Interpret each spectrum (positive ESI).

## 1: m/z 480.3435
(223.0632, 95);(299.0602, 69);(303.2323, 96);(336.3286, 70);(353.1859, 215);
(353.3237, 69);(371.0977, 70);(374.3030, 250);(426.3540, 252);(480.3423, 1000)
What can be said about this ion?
Ion formula C24H51NO6P+; adduct and structure open. This scan alone may not settle the call. tR 2.1 min.

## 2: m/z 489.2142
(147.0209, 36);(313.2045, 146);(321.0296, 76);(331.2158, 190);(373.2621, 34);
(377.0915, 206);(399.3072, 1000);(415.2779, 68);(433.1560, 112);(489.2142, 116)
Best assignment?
Tentative composition C26H33O9+. May be an in-source fragment. Much of the strong signal is not assigned to this ion. tR 2.3 min.

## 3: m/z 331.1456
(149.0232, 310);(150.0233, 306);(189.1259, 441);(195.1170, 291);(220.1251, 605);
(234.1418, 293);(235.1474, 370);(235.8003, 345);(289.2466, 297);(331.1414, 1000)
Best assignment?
Tentative formulas, best first: C18H20FN2O3+ (68% of fragment height). tR 2.4 min.

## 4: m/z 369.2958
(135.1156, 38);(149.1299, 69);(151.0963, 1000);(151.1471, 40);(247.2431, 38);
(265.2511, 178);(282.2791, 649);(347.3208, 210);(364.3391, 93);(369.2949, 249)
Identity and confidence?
Tentative composition C20H42NaO4+. Another ion of the same compound would help confirm this. (p = 0.71). tR 2.9 min.
Assigned peaks: m/z 151.0963 C6H15O4+; m/z 369.2949 precursor

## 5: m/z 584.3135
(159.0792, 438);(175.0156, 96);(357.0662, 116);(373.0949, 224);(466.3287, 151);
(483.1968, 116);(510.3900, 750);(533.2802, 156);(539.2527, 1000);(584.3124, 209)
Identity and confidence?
Losses from the precursor: C2H7N to 539.2527. tR 3.0 min.

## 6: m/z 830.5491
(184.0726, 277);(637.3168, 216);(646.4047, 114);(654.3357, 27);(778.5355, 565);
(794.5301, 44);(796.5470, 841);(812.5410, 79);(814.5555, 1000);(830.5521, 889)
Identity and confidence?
C44H81NO11P+; most likely C44H80NO11P as [M+H]+. No structure assigned. tR 3.5 min.

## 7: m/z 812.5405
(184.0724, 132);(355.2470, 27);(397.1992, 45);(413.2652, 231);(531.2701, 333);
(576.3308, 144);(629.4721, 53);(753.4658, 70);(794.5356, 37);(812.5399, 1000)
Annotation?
Tentative composition C42H80NNaO10P+. Class: Glycerophospholipids. Another ion of the same compound would help confirm this. (p = 0.82). tR 3.6 min.
Assigned peaks: m/z 753.4658 C39H71NaO10P+ loss of C3H9N; m/z 794.5356 C42H78NNaO9P+ loss of H2O; m/z 812.5399 precursor

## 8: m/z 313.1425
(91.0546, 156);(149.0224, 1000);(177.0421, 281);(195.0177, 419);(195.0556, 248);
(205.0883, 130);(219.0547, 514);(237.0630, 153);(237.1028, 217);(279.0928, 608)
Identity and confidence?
[M+H]+ of C19H20O4; probably Benzyl butyl phthalate, CCCCOC(=O)c1ccccc1C(=O)OCc1ccccc1 or a near isomer. Much of the strong signal is not assigned to this ion. tR 3.9 min.

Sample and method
Run type: pooled QC
Dataset: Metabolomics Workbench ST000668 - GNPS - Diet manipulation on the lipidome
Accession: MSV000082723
